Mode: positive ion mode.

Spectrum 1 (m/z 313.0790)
<52.064, 14>, <59.049, 20>, <91.054, 31>, <127.000, 252> (C3H4NaO4+), <158.988, 21>
<159.052, 19>, <159.091, 30>, <177.054, 31>, <181.073, 751> (C10H10N2Na+), <182.059, 30>
<206.146, 18>, <210.053, 88> (C11H9NNaO2+), <227.079, 303> (C11H12N2NaO2+ loss of C3H2O3), <269.060, 33>, <269.089, 999> (C13H14N2NaO3+ loss of CO2)
<295.069, 75> (C14H12N2NaO4+ loss of H2O), <304.895, 18>, <313.079, 121> (precursor)
Tentatively Malonyltryptophan, O=C(O)CC(=O)NC(Cc1c[nH]c2ccccc12)C(=O)O (C14H14N2O5, [M+Na]+). Class: Carboxylic acids and derivatives. Estimated probability 0.60. Retention 5.2 min.
Ranked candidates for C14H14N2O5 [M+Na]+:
- Malonyltryptophan, O=C(O)CC(=O)NC(Cc1c[nH]c2ccccc12)C(=O)O, p=0.60
- none of these, p=0.40

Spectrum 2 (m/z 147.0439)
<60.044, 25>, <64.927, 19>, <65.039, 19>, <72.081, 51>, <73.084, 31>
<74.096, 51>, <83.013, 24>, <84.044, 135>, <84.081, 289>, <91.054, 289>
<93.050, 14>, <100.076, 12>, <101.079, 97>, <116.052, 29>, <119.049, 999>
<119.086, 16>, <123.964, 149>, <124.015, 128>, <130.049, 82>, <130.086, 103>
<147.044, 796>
Precursor loses CO to 119.049. Fragments with one fitting formula: 91.054 C7H7+, 84.081 C5H10N+, 84.044 C4H6NO+, 72.081 C4H10N+. Retention 5.1 min.

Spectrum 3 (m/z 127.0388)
<53.039, 264> (C4H5+ loss of C2H2O3), <55.018, 100> (C3H3O+ loss of C3H4O2), <56.965, 184>, <57.034, 105> (C3H5O+ loss of C3H2O2), <64.955, 23>
<69.034, 45> (C4H5O+ loss of C2H2O2), <71.049, 321> (C4H7O+ loss of C2O2), <75.010, 220>, <81.033, 865> (C5H5O+ loss of CH2O2), <81.070, 24>
<83.013, 124> (C4H3O2+ loss of C2H4O), <84.015, 999>, <85.028, 37>, <86.060, 117>, <86.096, 98>
<92.018, 51>, <93.020, 614>, <97.028, 43> (C5H5O2+ loss of CH2O), <99.044, 242> (C5H7O2+ loss of CO), <99.884, 26>
<109.028, 376> (C6H5O2+ loss of H2O), <127.039, 980> (precursor)
Composition C6H7O3+; not identified further. Estimated probability 1.00. Retention 4.9 min.

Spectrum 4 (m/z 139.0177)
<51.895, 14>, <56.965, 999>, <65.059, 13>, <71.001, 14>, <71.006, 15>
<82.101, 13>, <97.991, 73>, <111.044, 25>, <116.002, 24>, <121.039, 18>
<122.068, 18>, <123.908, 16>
Probably not a sample metabolite as such: calcium adduct ion, CaC4H7N2O+. A better scan would help confirm this. Estimated probability 0.90. Retention 4.7 min.

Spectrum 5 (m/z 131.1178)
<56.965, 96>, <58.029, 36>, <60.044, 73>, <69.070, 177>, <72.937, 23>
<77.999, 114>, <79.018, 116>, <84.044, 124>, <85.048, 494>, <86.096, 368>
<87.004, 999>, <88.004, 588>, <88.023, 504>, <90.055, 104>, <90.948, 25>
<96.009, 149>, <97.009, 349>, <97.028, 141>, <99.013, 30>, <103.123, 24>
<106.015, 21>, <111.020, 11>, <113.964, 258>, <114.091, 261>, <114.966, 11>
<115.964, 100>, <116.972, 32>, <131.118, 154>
Ion C6H15N2O+, likely [M+H]+ of C6H14N2O; structure open. Some main peaks are unassigned, so the spectrum may be mixed. Retention 4.8 min.

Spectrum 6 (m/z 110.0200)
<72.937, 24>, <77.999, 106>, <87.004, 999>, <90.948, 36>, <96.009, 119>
Probably not a sample metabolite as such: magnesium adduct ion, MgC2H4N3O+. Estimated probability 0.92. Retention 4.8 min.

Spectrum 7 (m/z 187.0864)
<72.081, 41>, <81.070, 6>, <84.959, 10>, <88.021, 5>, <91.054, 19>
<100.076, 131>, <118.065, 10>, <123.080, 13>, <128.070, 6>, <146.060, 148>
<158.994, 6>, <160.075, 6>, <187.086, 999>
Composition C11H11N2O+; not identified further. Retention 4.9 min.

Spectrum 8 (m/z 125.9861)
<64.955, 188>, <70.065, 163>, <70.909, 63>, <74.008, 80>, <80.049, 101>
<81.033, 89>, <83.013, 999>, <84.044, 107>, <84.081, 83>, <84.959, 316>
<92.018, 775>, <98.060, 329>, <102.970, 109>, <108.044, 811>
Not annotated. Retention 5.1 min.

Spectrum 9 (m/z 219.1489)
<72.081, 155> (C4H10N+), <89.107, 27>, <95.086, 11>, <103.054, 35>, <131.049, 999> (C9H7O+ loss of C4H12N2)
<131.086, 14>, <161.132, 13>, <173.132, 26>, <189.091, 80>, <201.091, 30>
<201.163, 11>, <202.122, 605> (C13H16NO+ loss of NH3), <219.149, 106> (precursor)
Tentatively Cinnamoyl putrescin, NCCCCNC(=O)C=Cc1ccccc1 (C13H18N2O, [M+H]+). Class: Cinnamic acids and derivatives. Estimated probability 0.67. Retention 4.7 min.
Ranked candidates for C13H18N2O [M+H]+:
- Cinnamoyl putrescin, NCCCCNC(=O)C=Cc1ccccc1, p=0.67
- none of these, p=0.33

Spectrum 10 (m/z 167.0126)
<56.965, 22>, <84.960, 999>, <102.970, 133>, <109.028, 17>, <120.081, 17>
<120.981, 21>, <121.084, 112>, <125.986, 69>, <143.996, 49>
Likely inorganic or metal-containing ion. Estimated probability 0.80. Retention 5.1 min.

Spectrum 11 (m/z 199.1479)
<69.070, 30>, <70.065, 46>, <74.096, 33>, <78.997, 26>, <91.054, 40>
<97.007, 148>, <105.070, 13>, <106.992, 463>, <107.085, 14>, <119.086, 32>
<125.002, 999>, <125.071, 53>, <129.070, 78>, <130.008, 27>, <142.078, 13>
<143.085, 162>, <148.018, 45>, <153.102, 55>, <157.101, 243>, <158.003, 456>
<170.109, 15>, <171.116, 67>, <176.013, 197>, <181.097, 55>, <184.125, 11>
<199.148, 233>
Composition C15H19+; not identified further. A better scan would help confirm this. Some main peaks are unassigned, so the spectrum may be mixed. Retention 4.8 min.

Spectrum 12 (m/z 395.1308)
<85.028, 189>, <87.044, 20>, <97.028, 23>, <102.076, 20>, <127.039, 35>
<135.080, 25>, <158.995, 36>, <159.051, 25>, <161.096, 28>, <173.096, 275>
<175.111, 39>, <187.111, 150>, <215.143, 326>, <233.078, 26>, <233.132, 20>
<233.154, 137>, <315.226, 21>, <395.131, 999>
Formula candidates: C17H24NaO9+, score 0.72; C23H23O4S+, score 0.28. Top candidate: [M+Na]+ of C17H24O9. Assuming C17H24NaO9+: main product ions: 233.154 C15H21O2+, 233.078 C11H14NaO4+, 215.143 C15H19O+, 187.111 C13H15O+, 175.111 C12H15O+, 173.096 C12H13O+, 161.096 C11H13O+, 135.080 C9H11O+, 127.039 C6H7O3+, 97.028 C5H5O2+, 87.044 C4H7O2+, 85.028 C4H5O2+. Retention 5.2 min.

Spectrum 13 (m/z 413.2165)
<69.033, 87> (C4H5O+), <85.028, 422> (C4H5O2+), <87.044, 35>, <91.039, 28>, <97.028, 107> (C5H5O2+)
<105.070, 72> (C8H9+), <119.086, 38>, <121.065, 77> (C8H9O+), <123.080, 22>, <127.039, 162> (C6H7O3+)
<131.085, 28>, <145.049, 104> (C6H9O4+), <145.102, 31>, <157.101, 149> (C12H13+), <158.997, 30>
<159.079, 24>, <169.101, 36>, <173.096, 136> (C12H13O+), <175.112, 926> (C12H15O+), <182.109, 31>
<187.148, 25>, <197.132, 300> (C15H17+), <215.143, 456> (C15H19O+), <233.153, 999> (C15H21O2+), <233.176, 38>
<251.163, 218> (C15H23O3+), <334.725, 26>, <413.216, 165> (precursor)
Ion C21H33O8+, likely [M+H]+ of C21H32O8; structure open. Estimated probability 0.88. Retention 5.2 min.

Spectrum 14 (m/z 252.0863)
<87.008, 16>, <103.054, 14>, <118.065, 33>, <120.081, 999> (C8H10N+ phenylalanine immonium), <146.060, 150> (C9H8NO+)
<166.086, 36>, <188.070, 451> (C11H10NO2+ loss of CH2O2 + H2O), <192.065, 27>, <206.081, 584> (C11H12NO3+ loss of CH2O2)
Likely n-carboxyacetyl-d-phenylalanine, O=C(O)CC(=O)NC(Cc1ccccc1)C(=O)O (C12H13NO5, [M+H]+). Class: Carboxylic acids and derivatives. Estimated probability 0.75. Retention 4.8 min.
Ranked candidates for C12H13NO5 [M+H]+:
- n-carboxyacetyl-d-phenylalanine, O=C(O)CC(=O)NC(Cc1ccccc1)C(=O)O, p=0.75
- none of these, p=0.25

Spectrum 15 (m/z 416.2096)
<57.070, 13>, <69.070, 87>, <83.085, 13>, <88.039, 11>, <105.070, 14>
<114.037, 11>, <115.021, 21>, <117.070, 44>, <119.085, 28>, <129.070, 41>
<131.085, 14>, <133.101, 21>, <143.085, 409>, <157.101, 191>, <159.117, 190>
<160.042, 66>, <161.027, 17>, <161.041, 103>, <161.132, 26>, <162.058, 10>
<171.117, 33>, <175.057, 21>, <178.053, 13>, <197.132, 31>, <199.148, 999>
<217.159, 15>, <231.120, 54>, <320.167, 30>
Formula candidates: C20H34NO6S+, score 0.86. Assuming C20H34NO6S+: peaks explained: 199.148 C15H19+, 161.041 C10H9S+, 160.042 C6H10NO2S+, 159.117 C12H15+, 157.101 C12H13+, 143.085 C11H11+, 129.070 C10H9+, 117.070 C9H9+, 69.070 C5H9+. Retention 4.8 min.

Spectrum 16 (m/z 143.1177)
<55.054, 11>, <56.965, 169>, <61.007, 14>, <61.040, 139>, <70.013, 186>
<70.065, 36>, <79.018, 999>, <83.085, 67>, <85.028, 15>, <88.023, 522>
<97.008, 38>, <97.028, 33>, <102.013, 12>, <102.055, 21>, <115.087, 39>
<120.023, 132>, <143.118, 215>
Composition C7H15N2O+; not identified further. A better scan would help confirm this. Some main peaks are unassigned, so the spectrum may be mixed. Retention 4.7 min.

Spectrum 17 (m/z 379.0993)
<127.000, 31>, <131.046, 14>, <159.001, 9>, <167.031, 33>, <185.042, 35> (C6H10NaO5+)
<196.096, 17>, <227.052, 101> (C8H12NaO6+), <271.042, 126> (C9H12NaO8+), <275.088, 41> (C13H16NaO5+), <293.099, 340> (C13H18NaO6+ loss of C3H2O3)
<302.102, 29>, <317.099, 70> (C15H18NaO6+ loss of CH2O3), <335.109, 844> (C15H20NaO7+ loss of CO2), <379.099, 999> (precursor)
[M+Na]+ of C16H20O9; a weak lead is O=C(O)CC(=O)OCC1OC(OCc2ccccc2)C(O)C(O)C1O or something close to it. Class: Organooxygen compounds. Estimated probability 0.54. Retention 4.9 min.
Ranked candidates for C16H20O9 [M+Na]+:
- O=C(O)CC(=O)OCC1OC(OCc2ccccc2)C(O)C(O)C1O, p=0.54
- Cc1ccc(OC2OC(COC(=O)CC(=O)O)C(O)C(O)C2O)cc1 (in silico), p=0.03
- none of these, p=0.43

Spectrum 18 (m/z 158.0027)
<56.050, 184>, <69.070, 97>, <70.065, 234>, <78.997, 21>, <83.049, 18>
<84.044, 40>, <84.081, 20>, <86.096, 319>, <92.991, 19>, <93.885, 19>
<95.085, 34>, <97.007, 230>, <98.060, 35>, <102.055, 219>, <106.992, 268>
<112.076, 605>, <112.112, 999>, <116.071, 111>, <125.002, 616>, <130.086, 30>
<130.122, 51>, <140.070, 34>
Not annotated. Retention 4.8 min.

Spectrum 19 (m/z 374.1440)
<55.018, 18>, <61.029, 15>, <69.033, 103> (C4H5O+), <71.049, 16>, <73.028, 33>
<81.033, 65> (C5H5O+), <85.028, 601> (C4H5O2+), <87.008, 157> (C3H3O3+), <91.054, 999> (C7H7+), <97.028, 189> (C5H5O2+)
<99.044, 90> (C5H7O2+), <105.018, 399> (C3H5O4+), <105.070, 17>, <108.044, 39>, <109.028, 197> (C6H5O2+)
<126.055, 24>, <127.039, 532> (C6H7O3+), <129.018, 24>, <129.070, 16>, <133.064, 14>
<145.049, 207> (C6H9O4+), <147.028, 30>, <159.029, 148> (C6H7O5+), <171.080, 17>, <189.039, 35>
<199.075, 24>, <213.039, 14>, <231.050, 80> (C9H11O7+)
[M+NH4]+ of C16H20O9; a weak lead is O=C(O)CC(=O)OCC1OC(OCc2ccccc2)C(O)C(O)C1O or something close to it. Class: Organooxygen compounds. Estimated probability 0.56. Retention 4.9 min.
Ranked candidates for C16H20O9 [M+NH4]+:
- O=C(O)CC(=O)OCC1OC(OCc2ccccc2)C(O)C(O)C1O, p=0.56
- none of these, p=0.44

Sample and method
Species: Nicotiana benthamiana
Instrument: Q Exactive
Study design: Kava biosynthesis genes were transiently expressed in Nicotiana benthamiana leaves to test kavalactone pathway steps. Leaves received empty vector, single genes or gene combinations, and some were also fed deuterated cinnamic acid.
Genotype: transient expression of PmSPS1 and CYP719A26
Data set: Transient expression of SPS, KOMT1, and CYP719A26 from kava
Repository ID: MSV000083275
